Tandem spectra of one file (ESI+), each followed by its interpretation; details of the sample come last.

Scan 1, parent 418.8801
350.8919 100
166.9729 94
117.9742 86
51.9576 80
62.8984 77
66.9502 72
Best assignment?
Likely inorganic or metal-containing ion. Estimated probability 0.65. The spectrum may be mixed. RT 29.8 min. Collision energy 23.

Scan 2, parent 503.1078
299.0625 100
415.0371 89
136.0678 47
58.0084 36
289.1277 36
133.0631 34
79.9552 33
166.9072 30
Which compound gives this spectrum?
Likely siloxane background ion. A better scan would help confirm this. Estimated probability 0.93. RT 29.9 min. Collision energy 23.

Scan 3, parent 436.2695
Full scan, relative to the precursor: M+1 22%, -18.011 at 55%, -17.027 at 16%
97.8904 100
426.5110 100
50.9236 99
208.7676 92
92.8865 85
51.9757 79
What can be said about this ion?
Best ion formula, uncertain: C24H38NO6+. A better scan would help confirm this. Much of the strong signal is not assigned to this ion. RT 29.9 min. Collision energy 23.

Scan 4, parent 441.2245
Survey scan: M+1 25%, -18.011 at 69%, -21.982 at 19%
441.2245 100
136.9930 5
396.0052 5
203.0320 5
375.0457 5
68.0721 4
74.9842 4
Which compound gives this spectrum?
Best ion formula, uncertain: C24H34NaO6+. Another ion of the same compound would help confirm this. RT 29.9 min. Collision energy 23.

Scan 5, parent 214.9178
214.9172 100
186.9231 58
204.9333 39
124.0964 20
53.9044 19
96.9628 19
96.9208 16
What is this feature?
Likely inorganic or metal-containing ion. Estimated probability 0.65. RT 29.9 min. Collision energy 23.

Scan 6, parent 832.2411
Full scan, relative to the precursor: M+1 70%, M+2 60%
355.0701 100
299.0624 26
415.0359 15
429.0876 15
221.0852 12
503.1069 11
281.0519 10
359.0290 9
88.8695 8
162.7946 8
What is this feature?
Likely siloxane background ion. Estimated probability 0.95. RT 29.9 min. Collision energy 23.

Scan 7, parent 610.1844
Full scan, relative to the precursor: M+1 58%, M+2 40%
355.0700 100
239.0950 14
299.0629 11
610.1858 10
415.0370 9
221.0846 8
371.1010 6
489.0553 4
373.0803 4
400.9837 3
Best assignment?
Likely siloxane background ion. Estimated probability 0.95. RT 29.9 min. Collision energy 23.

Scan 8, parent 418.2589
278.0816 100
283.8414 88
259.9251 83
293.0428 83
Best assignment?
Best ion formula, uncertain: C24H36NO5+. Much of the strong signal is not assigned to this ion. The spectrum may be mixed. RT 29.9 min. Collision energy 23.

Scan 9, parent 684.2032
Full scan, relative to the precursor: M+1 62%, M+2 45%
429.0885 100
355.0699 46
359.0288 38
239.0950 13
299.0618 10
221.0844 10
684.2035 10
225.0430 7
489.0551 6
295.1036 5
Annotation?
Likely siloxane background ion. Estimated probability 0.95. RT 29.9 min. Collision energy 23.

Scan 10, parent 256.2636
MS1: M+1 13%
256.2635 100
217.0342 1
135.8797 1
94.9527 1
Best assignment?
Best ion formula, uncertain: C16H34NO+. RT 29.9 min. Collision energy 23.

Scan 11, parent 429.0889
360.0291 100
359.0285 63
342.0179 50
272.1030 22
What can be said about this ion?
Likely siloxane background ion. A better scan would help confirm this. Estimated probability 0.93. RT 29.9 min. Collision energy 23.

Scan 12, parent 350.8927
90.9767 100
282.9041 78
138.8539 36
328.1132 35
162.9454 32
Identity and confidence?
Likely inorganic or metal-containing ion. Estimated probability 0.65. RT 30.0 min. Collision energy 23.

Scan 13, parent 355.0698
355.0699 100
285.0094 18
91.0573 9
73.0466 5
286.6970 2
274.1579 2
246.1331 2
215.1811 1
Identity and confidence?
Likely siloxane background ion. Estimated probability 0.95. RT 30.0 min. Collision energy 23.

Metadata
Species: Homo sapiens
Mass spectrometer: Thermo Orbitrap Exploris 240
Strain: HFF-hTERT fibroblasts
Material: cultured fibroblast cells
Time: 48 hours post infection
Treatment: mock infection
Sample: sample source: Primary human fibroblast cells (HFF); infection status: Uninfected
Dataset: Measuring PC synthesis via Land Cycle in HCMV infected fibroblasts using labeled LPC(17:0).
